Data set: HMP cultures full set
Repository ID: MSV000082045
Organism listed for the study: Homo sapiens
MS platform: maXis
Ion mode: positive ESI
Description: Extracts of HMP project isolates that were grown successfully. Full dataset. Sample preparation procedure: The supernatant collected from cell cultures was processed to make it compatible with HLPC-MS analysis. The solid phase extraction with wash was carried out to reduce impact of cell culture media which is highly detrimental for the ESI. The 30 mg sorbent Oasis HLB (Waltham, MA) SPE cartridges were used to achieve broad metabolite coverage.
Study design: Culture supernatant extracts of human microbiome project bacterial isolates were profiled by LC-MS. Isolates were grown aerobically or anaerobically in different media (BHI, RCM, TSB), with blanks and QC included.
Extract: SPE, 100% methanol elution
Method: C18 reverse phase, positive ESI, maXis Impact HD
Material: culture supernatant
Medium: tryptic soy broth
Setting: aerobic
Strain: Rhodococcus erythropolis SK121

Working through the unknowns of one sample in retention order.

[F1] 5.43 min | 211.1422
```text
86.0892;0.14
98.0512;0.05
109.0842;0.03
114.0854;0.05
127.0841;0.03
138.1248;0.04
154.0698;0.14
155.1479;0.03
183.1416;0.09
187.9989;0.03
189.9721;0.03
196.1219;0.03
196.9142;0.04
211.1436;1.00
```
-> Ion formula C11H19N2O2+; adduct and structure open. This scan alone may not settle the call.

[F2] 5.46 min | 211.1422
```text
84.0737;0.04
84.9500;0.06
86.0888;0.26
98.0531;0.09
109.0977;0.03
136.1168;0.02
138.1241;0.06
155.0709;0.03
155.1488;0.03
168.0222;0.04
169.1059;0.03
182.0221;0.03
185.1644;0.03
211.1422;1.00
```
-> Best ion formula, uncertain: C11H19N2O2+. This scan alone may not settle the call.

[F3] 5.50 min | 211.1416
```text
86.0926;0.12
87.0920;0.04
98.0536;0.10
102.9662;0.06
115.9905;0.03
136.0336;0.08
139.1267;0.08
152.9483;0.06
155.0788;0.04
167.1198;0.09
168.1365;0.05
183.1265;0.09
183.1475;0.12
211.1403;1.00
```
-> Losses from the precursor: HNCO to 168.1365, C4H8 to 155.0788. Small ions: 87.0920 C4H11N2+. No formula scored well. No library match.

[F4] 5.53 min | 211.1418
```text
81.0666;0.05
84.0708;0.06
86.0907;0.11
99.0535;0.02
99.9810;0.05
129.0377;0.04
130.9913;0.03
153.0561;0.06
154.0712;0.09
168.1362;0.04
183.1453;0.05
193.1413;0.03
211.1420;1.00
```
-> Losses from the precursor: CO to 183.1453, HNCO to 168.1362. No formula scored well. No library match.

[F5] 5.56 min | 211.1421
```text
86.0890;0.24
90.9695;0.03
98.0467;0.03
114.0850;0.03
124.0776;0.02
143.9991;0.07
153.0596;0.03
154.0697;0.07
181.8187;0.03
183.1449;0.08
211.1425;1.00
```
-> Ion formula C11H19N2O2+; adduct and structure open. This scan alone may not settle the call.

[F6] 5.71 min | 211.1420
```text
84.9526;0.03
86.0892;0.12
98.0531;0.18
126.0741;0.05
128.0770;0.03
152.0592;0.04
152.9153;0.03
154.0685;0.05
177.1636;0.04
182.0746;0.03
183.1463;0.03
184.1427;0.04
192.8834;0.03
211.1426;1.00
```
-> Losses from the precursor: CO to 183.1463. No formula scored well. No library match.

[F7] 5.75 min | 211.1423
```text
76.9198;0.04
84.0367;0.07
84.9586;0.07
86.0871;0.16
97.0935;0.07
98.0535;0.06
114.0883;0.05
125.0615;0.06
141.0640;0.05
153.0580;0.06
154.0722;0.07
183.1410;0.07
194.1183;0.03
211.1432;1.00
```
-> Ion formula C11H19N2O2+; adduct and structure open. This scan alone may not settle the call.

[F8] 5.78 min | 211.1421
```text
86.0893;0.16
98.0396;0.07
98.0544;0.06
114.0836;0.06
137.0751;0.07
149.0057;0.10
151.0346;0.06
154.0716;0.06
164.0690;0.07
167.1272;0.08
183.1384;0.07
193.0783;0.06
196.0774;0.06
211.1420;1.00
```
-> Ion formula C11H19N2O2+; adduct and structure open. This scan alone may not settle the call.

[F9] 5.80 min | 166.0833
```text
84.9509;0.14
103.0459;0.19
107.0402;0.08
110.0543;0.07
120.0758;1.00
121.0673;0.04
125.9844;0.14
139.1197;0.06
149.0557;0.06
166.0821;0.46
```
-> Formula candidates: C4H12N3O4+, score 0.45. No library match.

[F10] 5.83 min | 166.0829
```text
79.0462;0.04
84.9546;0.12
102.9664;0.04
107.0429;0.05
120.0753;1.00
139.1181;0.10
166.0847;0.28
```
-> Formula candidates: C4H12N3O4+, score 0.42. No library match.

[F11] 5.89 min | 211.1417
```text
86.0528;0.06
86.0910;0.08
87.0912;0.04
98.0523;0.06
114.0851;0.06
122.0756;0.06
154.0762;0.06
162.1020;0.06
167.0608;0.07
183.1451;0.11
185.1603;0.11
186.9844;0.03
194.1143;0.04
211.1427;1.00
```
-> Losses from the precursor: NH3 to 194.1143. Small ions: 87.0912 C4H11N2+. No formula scored well. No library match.

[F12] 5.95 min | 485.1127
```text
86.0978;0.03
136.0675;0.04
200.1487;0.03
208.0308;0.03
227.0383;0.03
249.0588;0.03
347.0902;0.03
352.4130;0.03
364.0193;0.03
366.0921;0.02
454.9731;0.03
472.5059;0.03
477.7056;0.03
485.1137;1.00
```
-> Best ion formula, uncertain: C23H21F3N2NaO3S+. Another ion of the same compound would help confirm this. Confidence 0.79.
Fragment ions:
485.1137: C23H21F3N2NaO3S+ (precursor)
136.0675: C9H9F+•

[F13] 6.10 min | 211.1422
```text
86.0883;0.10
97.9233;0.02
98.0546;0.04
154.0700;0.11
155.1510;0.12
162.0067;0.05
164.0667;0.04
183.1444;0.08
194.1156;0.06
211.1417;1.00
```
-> Best ion formula, uncertain: C11H19N2O2+. This scan alone may not settle the call.

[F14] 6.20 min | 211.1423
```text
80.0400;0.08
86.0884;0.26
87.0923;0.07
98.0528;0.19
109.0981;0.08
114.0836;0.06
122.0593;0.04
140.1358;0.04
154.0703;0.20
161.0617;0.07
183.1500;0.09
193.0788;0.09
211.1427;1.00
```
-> Ion formula C11H19N2O2+; adduct and structure open. This scan alone may not settle the call.

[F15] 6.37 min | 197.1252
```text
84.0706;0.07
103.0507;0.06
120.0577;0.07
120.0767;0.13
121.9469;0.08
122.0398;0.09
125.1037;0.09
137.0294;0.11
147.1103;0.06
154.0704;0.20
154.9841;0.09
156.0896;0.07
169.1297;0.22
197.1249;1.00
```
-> Losses from the precursor: CO to 169.1297. No formula scored well. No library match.

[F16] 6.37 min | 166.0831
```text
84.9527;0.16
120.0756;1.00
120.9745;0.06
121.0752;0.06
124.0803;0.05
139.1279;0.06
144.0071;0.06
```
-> Small ions: 121.0752 C7H9N2+. Formula candidates: C4H12N3O4+, score 0.47. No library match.

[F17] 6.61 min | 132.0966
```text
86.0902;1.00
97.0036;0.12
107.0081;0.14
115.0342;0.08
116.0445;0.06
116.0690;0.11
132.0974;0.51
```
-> Losses from the precursor: CH2O2 to 86.0902. No formula scored well. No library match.

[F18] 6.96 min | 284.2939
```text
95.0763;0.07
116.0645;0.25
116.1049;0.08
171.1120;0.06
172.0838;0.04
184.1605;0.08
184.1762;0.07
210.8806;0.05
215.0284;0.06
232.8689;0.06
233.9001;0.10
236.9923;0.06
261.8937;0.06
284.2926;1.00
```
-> Best ion formula, uncertain: C18H38NO+. This scan alone may not settle the call.

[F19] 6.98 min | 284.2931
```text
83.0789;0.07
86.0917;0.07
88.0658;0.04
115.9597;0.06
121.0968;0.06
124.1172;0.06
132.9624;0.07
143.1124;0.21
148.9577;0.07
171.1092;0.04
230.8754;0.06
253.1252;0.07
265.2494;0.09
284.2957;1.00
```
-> Best ion formula, uncertain: C18H38NO+. This scan alone may not settle the call.

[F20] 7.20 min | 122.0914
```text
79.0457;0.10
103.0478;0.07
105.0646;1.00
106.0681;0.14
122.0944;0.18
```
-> Best ion formula, uncertain: C3H12N3O2+. This scan alone may not settle the call. Confidence 0.67.
Fragment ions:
105.0646: C3H9N2O2+

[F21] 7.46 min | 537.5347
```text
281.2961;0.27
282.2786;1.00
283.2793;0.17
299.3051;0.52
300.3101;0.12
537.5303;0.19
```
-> [M+H]+ of C34H68N2O2; a weak lead is N-[2-(hexadecanoylamino)ethyl]hexadecanamide, CCCCCCCCCCCCCCCC(=O)NCCNC(=O)CCCCCCCCCCCCCCC or something close to it. Class: Fatty Acyls. This scan alone may not settle the call. Confidence 0.60.
Candidates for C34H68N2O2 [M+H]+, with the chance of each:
60% N-[2-(hexadecanoylamino)ethyl]hexadecanamide, CCCCCCCCCCCCCCCC(=O)NCCNC(=O)CCCCCCCCCCCCCCC
40% none of these
Fragment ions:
537.5303: C34H69N2O2+ (precursor)
299.3051: C18H39N2O+
282.2786: C18H36NO+
281.2961: C18H37N2+

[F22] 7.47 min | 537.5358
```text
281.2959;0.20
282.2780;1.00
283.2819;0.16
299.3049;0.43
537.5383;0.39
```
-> [M+H]+ of C34H68N2O2; a weak lead is N-[2-(hexadecanoylamino)ethyl]hexadecanamide, CCCCCCCCCCCCCCCC(=O)NCCNC(=O)CCCCCCCCCCCCCCC or something close to it. Class: Fatty Acyls. Confidence 0.66.
Candidates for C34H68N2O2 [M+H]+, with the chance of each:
66% N-[2-(hexadecanoylamino)ethyl]hexadecanamide, CCCCCCCCCCCCCCCC(=O)NCCNC(=O)CCCCCCCCCCCCCCC
34% none of these
Fragment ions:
537.5383: C34H69N2O2+ (precursor)
299.3049: C18H39N2O+
282.2780: C18H36NO+
281.2959: C18H37N2+

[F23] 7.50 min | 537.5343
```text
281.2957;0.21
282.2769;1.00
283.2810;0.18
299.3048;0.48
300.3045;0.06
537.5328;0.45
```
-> [M+H]+ of C34H68N2O2; a weak lead is N-[2-(hexadecanoylamino)ethyl]hexadecanamide, CCCCCCCCCCCCCCCC(=O)NCCNC(=O)CCCCCCCCCCCCCCC or something close to it. Class: Fatty Acyls. Confidence 0.65.
Candidates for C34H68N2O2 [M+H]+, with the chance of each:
65% N-[2-(hexadecanoylamino)ethyl]hexadecanamide, CCCCCCCCCCCCCCCC(=O)NCCNC(=O)CCCCCCCCCCCCCCC
35% none of these
Fragment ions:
537.5328: C34H69N2O2+ (precursor)
299.3048: C18H39N2O+
282.2769: C18H36NO+
281.2957: C18H37N2+

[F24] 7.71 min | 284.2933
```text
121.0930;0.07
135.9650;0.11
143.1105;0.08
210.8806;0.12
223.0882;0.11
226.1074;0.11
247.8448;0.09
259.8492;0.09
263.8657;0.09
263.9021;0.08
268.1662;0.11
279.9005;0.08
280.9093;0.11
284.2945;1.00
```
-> Best ion formula, uncertain: C18H38NO+. This scan alone may not settle the call.

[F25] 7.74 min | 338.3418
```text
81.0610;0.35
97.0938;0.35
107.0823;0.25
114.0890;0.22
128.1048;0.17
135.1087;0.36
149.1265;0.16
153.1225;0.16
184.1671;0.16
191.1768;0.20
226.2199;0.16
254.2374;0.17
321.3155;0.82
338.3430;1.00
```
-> Best ion formula, uncertain: C22H44NO+. Much of the strong signal is not assigned to this ion.

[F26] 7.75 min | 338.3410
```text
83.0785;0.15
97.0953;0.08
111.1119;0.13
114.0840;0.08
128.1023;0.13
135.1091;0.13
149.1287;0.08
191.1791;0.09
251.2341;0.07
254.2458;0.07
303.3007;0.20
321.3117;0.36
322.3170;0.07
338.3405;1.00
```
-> Ion formula C22H44NO+; adduct and structure open.

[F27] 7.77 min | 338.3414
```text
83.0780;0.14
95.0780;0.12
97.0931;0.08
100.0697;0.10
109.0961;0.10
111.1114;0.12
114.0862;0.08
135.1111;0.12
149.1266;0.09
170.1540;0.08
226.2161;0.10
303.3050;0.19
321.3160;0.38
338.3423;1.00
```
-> Tentatively the lipid FA 22:1 amide (C22H43NO, [M+H]+).

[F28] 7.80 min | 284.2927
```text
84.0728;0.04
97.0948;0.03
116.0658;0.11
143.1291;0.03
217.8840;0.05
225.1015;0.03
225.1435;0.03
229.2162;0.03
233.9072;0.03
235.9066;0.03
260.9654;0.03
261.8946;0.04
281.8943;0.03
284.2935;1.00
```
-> Best ion formula, uncertain: C18H38NO+. This scan alone may not settle the call.

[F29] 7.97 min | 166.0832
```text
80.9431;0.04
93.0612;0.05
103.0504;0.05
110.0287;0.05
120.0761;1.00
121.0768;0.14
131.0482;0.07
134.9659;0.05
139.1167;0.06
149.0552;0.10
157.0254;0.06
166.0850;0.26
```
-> Formula candidates: C4H12N3O4+, score 0.43. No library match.
